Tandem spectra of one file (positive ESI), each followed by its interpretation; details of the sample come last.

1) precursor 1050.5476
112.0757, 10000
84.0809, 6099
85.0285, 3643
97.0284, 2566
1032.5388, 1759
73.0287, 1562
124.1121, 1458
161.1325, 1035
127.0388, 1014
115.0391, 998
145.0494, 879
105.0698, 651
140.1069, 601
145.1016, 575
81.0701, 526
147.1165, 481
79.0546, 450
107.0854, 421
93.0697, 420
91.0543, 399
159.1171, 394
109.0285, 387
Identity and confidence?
Ion C50H84NO22+, likely [M+H]+ of C50H83NO22; structure open. Likely class: Steroids and steroid derivatives. (p = 0.82). RT = 2.0 min.
Peak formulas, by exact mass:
- 1032.5388: C50H82NO21+ (H2O lost)
- 161.1325: C12H17+
- 147.1165: C11H15+
- 145.1016: C11H13+
- 145.0494: C6H9O4+
- 140.1069: C8H14NO+
- 127.0388: C6H7O3+
- 124.1121: C8H14N+
- 115.0391: C5H7O3+
- 112.0757: C6H10NO+
- 107.0854: C8H11+
- 105.0698: C8H9+
- 97.0284: C5H5O2+
- 93.0697: C7H9+
- 85.0285: C4H5O2+
- 84.0809: C5H10N+
- 81.0701: C6H9+
- 79.0546: C6H7+
- 73.0287: C3H5O2+

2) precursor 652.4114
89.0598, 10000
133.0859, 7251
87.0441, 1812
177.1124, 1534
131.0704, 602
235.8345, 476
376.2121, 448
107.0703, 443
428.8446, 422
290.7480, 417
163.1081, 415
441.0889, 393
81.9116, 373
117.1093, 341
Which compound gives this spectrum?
Likely HO-PEG14-OH, OCCOCCOCCOCCOCCOCCOCCOCCOCCOCCOCCOCCOCCOCCO or a close isomer (C28H58O15, [M+NH4]+). Likely class: Organooxygen compounds. (p = 0.81). RT = 1.8 min.
Ranked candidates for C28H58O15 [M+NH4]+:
- HO-PEG14-OH, OCCOCCOCCOCCOCCOCCOCCOCCOCCOCCOCCOCCOCCOCCO: 0.43
- none of these: 0.57
Peak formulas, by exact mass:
- 177.1124: C8H17O4+
- 133.0859: C6H13O3+
- 131.0704: C6H11O3+
- 107.0703: C4H11O3+
- 89.0598: C4H9O2+
- 87.0441: C4H7O2+

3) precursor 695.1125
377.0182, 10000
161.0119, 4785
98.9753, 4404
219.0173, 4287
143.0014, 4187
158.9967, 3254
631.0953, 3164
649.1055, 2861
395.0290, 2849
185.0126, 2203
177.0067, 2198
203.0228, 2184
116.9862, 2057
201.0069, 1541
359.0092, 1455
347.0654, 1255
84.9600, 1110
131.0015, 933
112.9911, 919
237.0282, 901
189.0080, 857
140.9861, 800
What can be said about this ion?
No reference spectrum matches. Formula: undetermined. Neutral losses: CH2O2 to 649.1055, CH2O2 + H2O to 631.0953. RT = 1.5 min

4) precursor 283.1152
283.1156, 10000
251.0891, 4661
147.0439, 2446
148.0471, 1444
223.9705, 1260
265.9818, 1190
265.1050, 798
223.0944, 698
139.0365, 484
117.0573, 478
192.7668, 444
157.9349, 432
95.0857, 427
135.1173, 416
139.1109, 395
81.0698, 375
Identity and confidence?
Ion formula probably C12H20NaO6+. (p = 0.78). RT = 1.5 min.
Peak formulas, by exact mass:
- 283.1156: precursor
- 265.1050: C12H18NaO5+ (H2O lost)
- 251.0891: C11H16NaO5+ (CH4O lost)
- 223.0944: C10H16NaO4+ (C2H4O2 lost)
- 147.0439: C9H7O2+
- 139.1109: C9H15O+
- 139.0365: C5H8NaO3+
- 135.1173: C10H15+
- 95.0857: C7H11+
- 81.0698: C6H9+

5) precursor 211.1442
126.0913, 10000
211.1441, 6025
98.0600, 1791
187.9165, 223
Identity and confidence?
Tentatively 1-[3-(2-oxopyrrolidin-1-yl)propyl]pyrrolidin-2-one, O=C1CCCN1CCCN1CCCC1=O (C11H18N2O2, [M+H]+). (p = 0.62). RT = 0.9 min.
Ranked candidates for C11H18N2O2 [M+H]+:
- 1-[3-(2-oxopyrrolidin-1-yl)propyl]pyrrolidin-2-one, O=C1CCCN1CCCN1CCCC1=O: 0.62
- none of these: 0.38
Peak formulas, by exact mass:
- 211.1441: precursor
- 126.0913: C7H12NO+ (C4H7NO lost)
- 98.0600: C5H8NO+

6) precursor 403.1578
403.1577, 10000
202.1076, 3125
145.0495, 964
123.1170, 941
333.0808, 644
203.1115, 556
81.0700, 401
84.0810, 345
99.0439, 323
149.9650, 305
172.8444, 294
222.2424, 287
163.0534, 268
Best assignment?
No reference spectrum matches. Formula: undetermined. Small ions: 145.0495 C6H9O4+, 123.1170 C9H15+, 99.0439 C5H7O2+, 84.0810 C5H10N+, 81.0700 C6H9+. RT = 0.8 min

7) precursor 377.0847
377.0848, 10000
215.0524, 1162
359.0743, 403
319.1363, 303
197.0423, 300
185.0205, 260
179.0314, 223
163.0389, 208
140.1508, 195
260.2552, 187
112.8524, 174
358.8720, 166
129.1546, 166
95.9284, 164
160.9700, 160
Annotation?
[M+Na]+ of C16H18O9, probably Chlorogenic Acid, O=C(C=Cc1ccc(O)c(O)c1)OC1CC(O)(C(=O)O)CC(O)C1O. Likely class: Organooxygen compounds. (p = 0.70). RT = 0.8 min.
Ranked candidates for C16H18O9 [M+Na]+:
- Chlorogenic Acid, O=C(C=Cc1ccc(O)c(O)c1)OC1CC(O)(C(=O)O)CC(O)C1O: 0.70
- Cryptochlorogenic acid, O=C(C=Cc1ccc(O)c(O)c1)OC1C(O)CC(O)(C(=O)O)CC1O: 0.05
- 1-Caffeoylquinic acid, O=C(C=Cc1ccc(O)c(O)c1)OC1(C(=O)O)CC(O)C(O)C(O)C1: 0.03
- none of these: 0.22
Peak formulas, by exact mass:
- 377.0848: precursor
- 359.0743: C16H16NaO8+ (H2O lost)
- 215.0524: C7H12NaO6+
- 197.0423: C7H10NaO5+
- 185.0205: C9H6NaO3+
- 179.0314: C7H8NaO4+
- 163.0389: C9H7O3+ caffeoyl acylium
- 160.9700: C2H2NaO7+

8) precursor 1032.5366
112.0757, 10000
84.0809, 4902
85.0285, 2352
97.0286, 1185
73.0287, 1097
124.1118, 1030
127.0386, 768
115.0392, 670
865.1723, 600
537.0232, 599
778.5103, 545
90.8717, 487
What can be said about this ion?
Likely Dehydrotomatine, CC1CCC2(NC1)OC1CC3C4CC=C5CC(OC6OC(CO)C(OC7OC(CO)C(O)C(OC8OCC(O)C(O)C8O)C7OC7OC(CO)C(O)C(O)C7O)C(O)C6O)CCC5(C)C4CCC3(C)C1C2C or a close isomer (C50H81NO21, [M+H]+). Likely class: Steroids and steroid derivatives. This scan alone may not settle the call. (p = 0.80). RT = 2.0 min.
Peak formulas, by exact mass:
- 778.5103: C43H72NO11+
- 127.0386: C6H7O3+
- 124.1118: C8H14N+
- 115.0392: C5H7O3+
- 112.0757: C6H10NO+
- 97.0286: C5H5O2+
- 85.0285: C4H5O2+
- 84.0809: C5H10N+
- 73.0287: C3H5O2+

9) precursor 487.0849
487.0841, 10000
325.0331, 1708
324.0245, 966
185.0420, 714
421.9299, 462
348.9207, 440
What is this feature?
Ion formula C21H20NaO12+; adduct and structure open. RT = 1.8 min

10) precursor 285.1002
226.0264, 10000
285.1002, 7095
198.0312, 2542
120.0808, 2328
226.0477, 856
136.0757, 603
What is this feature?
Ion formula probably C14H18KN2O2+. Another ion of the same compound would help confirm this. (p = 0.83). RT = 0.9 min.
Peak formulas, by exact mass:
- 285.1002: precursor
- 226.0264: C11H9KNO2+ (C3H9N lost)
- 198.0312: C10H9KNO+ (C4H9NO lost)
- 136.0757: C8H10NO+
- 120.0808: C8H10N+

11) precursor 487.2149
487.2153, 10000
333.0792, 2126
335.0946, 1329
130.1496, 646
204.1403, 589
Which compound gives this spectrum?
Ion C21H36NaO11+, likely [M+Na]+ of C21H36O11; structure open. Likely class: Fatty Acyls. (p = 0.77). RT = 1.1 min.
Ranked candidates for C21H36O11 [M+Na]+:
- C=CC(C)(CCC=C(C)CO)OC1OC(COC2OCC(O)C(O)C2O)C(O)C(O)C1O: 0.33
- C=CC(C)(CCC=C(C)CO)OC1OC(COC2OCC(O)(CO)C2O)C(O)C(O)C1O: 0.08
- none of these: 0.59
Peak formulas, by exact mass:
- 487.2153: precursor
- 335.0946: C11H20NaO10+
- 333.0792: C11H18NaO10+

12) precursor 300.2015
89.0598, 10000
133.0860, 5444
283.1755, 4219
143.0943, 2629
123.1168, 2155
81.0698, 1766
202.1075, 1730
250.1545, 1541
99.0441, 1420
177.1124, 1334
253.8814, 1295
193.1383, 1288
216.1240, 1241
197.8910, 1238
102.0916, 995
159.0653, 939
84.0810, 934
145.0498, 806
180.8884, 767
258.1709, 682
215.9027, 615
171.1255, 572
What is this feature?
Ion formula probably C12H30NO7+. This scan alone may not settle the call. (p = 0.76). RT = 0.8 min.
Peak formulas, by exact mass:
- 283.1755: C12H27O7+ (NH3 lost)
- 216.1240: C10H18NO4+ (C2H12O3 lost)
- 202.1075: C9H16NO4+ (C3H14O3 lost)
- 159.0653: C7H11O4+
- 145.0498: C6H9O4+
- 133.0860: C6H13O3+
- 123.1168: C9H15+
- 99.0441: C5H7O2+
- 89.0598: C4H9O2+
- 81.0698: C6H9+

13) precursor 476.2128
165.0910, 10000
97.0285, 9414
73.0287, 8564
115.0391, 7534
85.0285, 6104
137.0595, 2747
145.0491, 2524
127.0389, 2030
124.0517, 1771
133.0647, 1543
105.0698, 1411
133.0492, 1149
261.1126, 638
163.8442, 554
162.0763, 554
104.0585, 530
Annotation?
Tentatively Gein, C=CCc1ccc(OC2OC(COC3OCC(O)C(O)C3O)C(O)C(O)C2O)c(OC)c1 or a related isomer (C21H30O11, [M+NH4]+). (p = 0.52). RT = 2.0 min.
Ranked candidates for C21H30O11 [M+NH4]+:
- Gein, C=CCc1ccc(OC2OC(COC3OCC(O)C(O)C3O)C(O)C(O)C2O)c(OC)c1: 0.26
- none of these: 0.74
Peak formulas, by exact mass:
- 261.1126: C15H17O4+
- 165.0910: C10H13O2+
- 162.0763: C6H12NO4+
- 145.0491: C6H9O4+
- 137.0595: C8H9O2+
- 133.0647: C9H9O+
- 133.0492: C5H9O4+
- 127.0389: C6H7O3+
- 124.0517: C7H8O2+•
- 115.0391: C5H7O3+
- 105.0698: C8H9+
- 97.0285: C5H5O2+
- 85.0285: C4H5O2+
- 73.0287: C3H5O2+

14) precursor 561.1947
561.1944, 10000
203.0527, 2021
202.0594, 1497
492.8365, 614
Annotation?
Ion C26H34NaO12+, likely [M+Na]+ of C26H34O12; structure open. (p = 0.74). RT = 1.1 min.
Ranked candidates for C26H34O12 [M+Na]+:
- Tanegoside (Not validated), COc1cc(C2OCC(C(OC3OC(CO)C(O)C(O)C3O)c3ccc(O)c(OC)c3)C2CO)ccc1O: 0.24
- none of these: 0.76
Peak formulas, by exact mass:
- 561.1944: precursor
- 203.0527: C6H12NaO6+
- 202.0594: C10H11NaO3+•

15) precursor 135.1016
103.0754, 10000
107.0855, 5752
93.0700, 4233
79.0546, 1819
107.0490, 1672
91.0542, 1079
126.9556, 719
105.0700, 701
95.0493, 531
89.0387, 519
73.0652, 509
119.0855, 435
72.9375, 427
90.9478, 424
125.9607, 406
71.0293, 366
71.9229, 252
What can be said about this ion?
Tentatively Diglyme, COCCOCCOC (C6H14O3, [M+H]+). RT = 0.9 min

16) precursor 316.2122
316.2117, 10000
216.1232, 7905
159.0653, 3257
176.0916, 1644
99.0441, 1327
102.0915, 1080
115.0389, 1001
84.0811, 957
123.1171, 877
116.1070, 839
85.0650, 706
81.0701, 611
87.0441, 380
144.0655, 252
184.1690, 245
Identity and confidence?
Tentatively COC(=O)CCC(=O)OCCN1C(C)(C)CC(O)CC1(C)C (C16H29NO5, [M+H]+). (p = 0.65). RT = 0.8 min.
Ranked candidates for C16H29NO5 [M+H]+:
- COC(=O)CCC(=O)OCCN1C(C)(C)CC(O)CC1(C)C: 0.65
- C=C(CC(=O)OC)OOCCN1C(C)(C)CC(O)CC1(C)C: 0.06
- COC(=O)CCC(=O)OCCN1C(C)(C)CCC(O)C1(C)C: 0.03
- none of these: 0.26
Peak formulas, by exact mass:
- 316.2117: precursor
- 216.1232: C10H18NO4+
- 176.0916: C7H14NO4+
- 159.0653: C7H11O4+
- 123.1171: C9H15+
- 116.1070: C6H14NO+
- 115.0389: C5H7O3+
- 102.0915: C5H12NO+
- 99.0441: C5H7O2+
- 87.0441: C4H7O2+
- 85.0650: C5H9O+
- 84.0811: C5H10N+
- 81.0701: C6H9+

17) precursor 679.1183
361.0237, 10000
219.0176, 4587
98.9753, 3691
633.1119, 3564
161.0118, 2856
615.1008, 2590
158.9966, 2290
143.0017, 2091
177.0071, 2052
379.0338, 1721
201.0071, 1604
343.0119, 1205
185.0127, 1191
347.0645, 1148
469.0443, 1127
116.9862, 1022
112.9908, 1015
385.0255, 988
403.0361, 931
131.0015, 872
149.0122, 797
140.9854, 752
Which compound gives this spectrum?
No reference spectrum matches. Formula: undetermined. Neutral losses: CH2O2 to 633.1119, CH2O2 + H2O to 615.1008. RT = 1.9 min

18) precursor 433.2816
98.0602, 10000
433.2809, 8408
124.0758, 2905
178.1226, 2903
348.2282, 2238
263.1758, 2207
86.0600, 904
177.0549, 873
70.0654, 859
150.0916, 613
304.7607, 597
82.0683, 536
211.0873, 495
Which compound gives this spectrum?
Tentatively O=C1CCCN1CCC(CC(CCN1CCCC1=O)N1CCCC1=O)N1CCCC1=O or a related isomer (C23H36N4O4, [M+H]+). (p = 0.52). RT = 1.3 min.
Ranked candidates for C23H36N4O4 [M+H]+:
- O=C1CCCN1CCC(CC(CCN1CCCC1=O)N1CCCC1=O)N1CCCC1=O: 0.40
- none of these: 0.60
Peak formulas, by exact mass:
- 433.2809: precursor
- 348.2282: C19H30N3O3+ (C4H7NO lost)
- 263.1758: C15H23N2O2+
- 211.0873: C13H11N2O+
- 178.1226: C11H16NO+
- 177.0549: C10H9O3+
- 150.0916: C9H12NO+
- 124.0758: C7H10NO+
- 98.0602: C5H8NO+
- 86.0600: C4H8NO+
- 70.0654: C4H8N+

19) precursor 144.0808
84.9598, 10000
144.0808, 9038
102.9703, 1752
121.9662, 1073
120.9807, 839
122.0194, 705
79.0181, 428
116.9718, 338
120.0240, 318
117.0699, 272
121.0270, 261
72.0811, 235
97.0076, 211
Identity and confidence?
Ion formula probably C10H10N+. Some main peaks are unassigned, so the spectrum may be mixed. RT = 0.9 min

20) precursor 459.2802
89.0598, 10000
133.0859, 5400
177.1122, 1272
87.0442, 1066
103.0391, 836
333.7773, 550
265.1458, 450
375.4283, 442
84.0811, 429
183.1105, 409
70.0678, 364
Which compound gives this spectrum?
[M+H]+ of C20H42O11, probably decaethylene glycol, OCCOCCOCCOCCOCCOCCOCCOCCOCCOCCO. Likely class: Organooxygen compounds. (p = 0.90). RT = 1.1 min.
Ranked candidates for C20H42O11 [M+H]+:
- decaethylene glycol, OCCOCCOCCOCCOCCOCCOCCOCCOCCOCCO: 0.90
- none of these: 0.10
Peak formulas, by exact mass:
- 177.1122: C8H17O4+
- 133.0859: C6H13O3+
- 103.0391: C4H7O3+
- 89.0598: C4H9O2+
- 87.0442: C4H7O2+

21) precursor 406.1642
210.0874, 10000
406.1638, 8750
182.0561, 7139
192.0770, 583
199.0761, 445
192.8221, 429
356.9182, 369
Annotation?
Ion formula probably C19H25ClN5O3+. (p = 0.57). RT = 1.6 min.
Peak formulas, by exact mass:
- 406.1638: precursor
- 210.0874: C9H12N3O3+
- 199.0761: C13H11O2+
- 192.0770: C9H10N3O2+
- 182.0561: C7H8N3O3+

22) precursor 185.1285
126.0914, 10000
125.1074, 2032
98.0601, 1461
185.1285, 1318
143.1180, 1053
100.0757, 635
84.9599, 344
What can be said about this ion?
[M+H]+ of C9H16N2O2, probably N-[3-(2-oxopyrrolidin-1-yl)propyl]acetamide, CC(=O)NCCCN1CCCC1=O. Likely class: Pyrrolidines. (p = 0.77). RT = 0.8 min.
Ranked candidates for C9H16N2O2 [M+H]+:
- N-[3-(2-oxopyrrolidin-1-yl)propyl]acetamide, CC(=O)NCCCN1CCCC1=O: 0.77
- none of these: 0.23
Peak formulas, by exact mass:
- 185.1285: precursor
- 143.1180: C7H15N2O+ (C2H2O lost)
- 126.0914: C7H12NO+ (C2H5NO lost)
- 125.1074: C7H13N2+ (C2H4O2 lost)
- 100.0757: C5H10NO+ (C4H7NO lost)
- 98.0601: C5H8NO+ (C4H9NO lost)

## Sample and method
Organisms in the study include: Homo sapiens, Solanum lycopersicum
Acquired on: Q Exactive
Material: mixture of extracts
Group: mixture percent fecal 1_fecal 2_tomato_serum: 0_0_75_25
Extract: 70/30 methanol/water, SPE
Method: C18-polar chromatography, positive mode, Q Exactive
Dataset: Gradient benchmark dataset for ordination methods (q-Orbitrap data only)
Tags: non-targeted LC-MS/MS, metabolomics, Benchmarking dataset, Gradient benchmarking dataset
